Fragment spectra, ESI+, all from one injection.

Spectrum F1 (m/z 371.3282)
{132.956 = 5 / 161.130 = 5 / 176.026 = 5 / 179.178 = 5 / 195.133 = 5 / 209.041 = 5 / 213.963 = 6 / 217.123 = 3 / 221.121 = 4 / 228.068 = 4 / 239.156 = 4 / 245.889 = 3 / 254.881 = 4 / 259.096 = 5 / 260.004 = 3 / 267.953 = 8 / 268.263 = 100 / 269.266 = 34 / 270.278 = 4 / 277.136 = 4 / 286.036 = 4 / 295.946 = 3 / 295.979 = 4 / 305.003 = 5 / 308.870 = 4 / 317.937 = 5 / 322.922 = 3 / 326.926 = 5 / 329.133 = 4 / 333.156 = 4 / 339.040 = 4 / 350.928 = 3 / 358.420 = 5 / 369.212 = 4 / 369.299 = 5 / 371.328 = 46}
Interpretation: Ion formula C21H43N2O3+; adduct and structure open. This scan alone may not settle the call. Elutes at 400 s.
Assigned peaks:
179.178 = C13H23+ loss of C8H20N2O3
268.263 = C17H34NO+ loss of C4H9NO2
270.278 = C17H36NO+ loss of C4H7NO2
371.328 = C21H43N2O3+ (precursor)

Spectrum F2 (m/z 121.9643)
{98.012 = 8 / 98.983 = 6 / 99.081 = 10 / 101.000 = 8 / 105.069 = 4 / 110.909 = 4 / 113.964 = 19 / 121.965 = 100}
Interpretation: Reads as inorganic or metal-containing ion. This scan alone may not settle the call. Elutes at 402 s.

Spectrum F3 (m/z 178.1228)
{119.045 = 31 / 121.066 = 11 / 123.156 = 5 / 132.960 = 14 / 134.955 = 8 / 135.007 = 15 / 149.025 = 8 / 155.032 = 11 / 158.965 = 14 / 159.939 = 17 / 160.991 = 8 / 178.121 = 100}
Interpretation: Tentative composition C11H16NO+. This scan alone may not settle the call. Elutes at 402 s.

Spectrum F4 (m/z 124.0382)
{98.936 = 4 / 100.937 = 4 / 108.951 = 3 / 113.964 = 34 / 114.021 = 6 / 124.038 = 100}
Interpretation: Ion formula C6H6NO2+; adduct and structure open. This scan alone may not settle the call. Elutes at 403 s.

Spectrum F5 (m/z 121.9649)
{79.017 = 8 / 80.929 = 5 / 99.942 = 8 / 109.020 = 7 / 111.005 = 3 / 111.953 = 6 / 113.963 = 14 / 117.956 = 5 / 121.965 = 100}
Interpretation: Reads as inorganic or metal-containing ion. This scan alone may not settle the call. Elutes at 403 s.

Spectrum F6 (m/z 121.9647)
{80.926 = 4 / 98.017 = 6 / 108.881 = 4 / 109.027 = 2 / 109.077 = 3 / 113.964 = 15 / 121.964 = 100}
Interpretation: Reads as inorganic or metal-containing ion. Elutes at 404 s.

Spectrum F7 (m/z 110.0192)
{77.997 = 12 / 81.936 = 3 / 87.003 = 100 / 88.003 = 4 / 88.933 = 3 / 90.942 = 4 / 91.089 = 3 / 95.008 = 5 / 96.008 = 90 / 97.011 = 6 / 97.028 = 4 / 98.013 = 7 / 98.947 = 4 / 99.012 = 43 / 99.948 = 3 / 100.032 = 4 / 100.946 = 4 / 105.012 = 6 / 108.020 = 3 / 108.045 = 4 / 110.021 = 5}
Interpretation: Reads as magnesium adduct ion (MgC2H7O2Na+). Elutes at 405 s.

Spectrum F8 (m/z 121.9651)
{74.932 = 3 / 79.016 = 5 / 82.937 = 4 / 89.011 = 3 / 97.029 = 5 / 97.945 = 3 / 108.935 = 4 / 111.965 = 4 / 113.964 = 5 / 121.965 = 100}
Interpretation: Reads as inorganic or metal-containing ion. This scan alone may not settle the call. Elutes at 406 s.

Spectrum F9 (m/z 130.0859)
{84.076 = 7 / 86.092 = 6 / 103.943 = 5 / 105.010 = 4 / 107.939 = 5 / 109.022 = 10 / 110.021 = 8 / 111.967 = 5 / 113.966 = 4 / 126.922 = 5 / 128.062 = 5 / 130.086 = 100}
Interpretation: Tentative composition C6H12NO2+. Elutes at 406 s.

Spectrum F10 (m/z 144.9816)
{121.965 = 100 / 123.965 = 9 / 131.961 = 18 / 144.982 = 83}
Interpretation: Reads as inorganic or metal-containing ion. Elutes at 409 s.

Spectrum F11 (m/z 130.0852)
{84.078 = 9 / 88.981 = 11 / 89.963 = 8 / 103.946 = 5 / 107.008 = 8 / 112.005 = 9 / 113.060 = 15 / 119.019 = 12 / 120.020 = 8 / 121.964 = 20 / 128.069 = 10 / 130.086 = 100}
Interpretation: Tentative composition C6H12NO2+. This scan alone may not settle the call. Elutes at 409 s.

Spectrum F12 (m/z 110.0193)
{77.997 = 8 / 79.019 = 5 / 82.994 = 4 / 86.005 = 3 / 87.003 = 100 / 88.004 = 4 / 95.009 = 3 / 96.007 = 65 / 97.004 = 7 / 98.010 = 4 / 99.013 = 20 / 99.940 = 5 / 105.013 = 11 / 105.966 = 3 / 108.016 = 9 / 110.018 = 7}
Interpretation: Reads as magnesium adduct ion (MgC2H7O2Na+). Elutes at 410 s.

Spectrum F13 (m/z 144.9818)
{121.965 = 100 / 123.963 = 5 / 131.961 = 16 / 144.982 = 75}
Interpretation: Reads as inorganic or metal-containing ion. Elutes at 411 s.

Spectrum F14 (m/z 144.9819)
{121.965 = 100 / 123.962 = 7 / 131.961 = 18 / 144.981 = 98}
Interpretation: Reads as inorganic or metal-containing ion. Elutes at 412 s.

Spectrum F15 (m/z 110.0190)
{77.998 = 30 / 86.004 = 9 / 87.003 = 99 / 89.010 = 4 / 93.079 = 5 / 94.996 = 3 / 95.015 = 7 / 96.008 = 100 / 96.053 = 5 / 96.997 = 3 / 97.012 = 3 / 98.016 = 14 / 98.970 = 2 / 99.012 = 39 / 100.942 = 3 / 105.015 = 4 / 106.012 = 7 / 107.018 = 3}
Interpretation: Reads as magnesium adduct ion (MgC2H7O2Na+). Elutes at 412 s.

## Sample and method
MS platform: maXis
Study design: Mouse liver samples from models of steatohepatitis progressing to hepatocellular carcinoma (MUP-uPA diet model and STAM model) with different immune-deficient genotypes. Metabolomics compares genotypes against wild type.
Run details: run type: blank
Data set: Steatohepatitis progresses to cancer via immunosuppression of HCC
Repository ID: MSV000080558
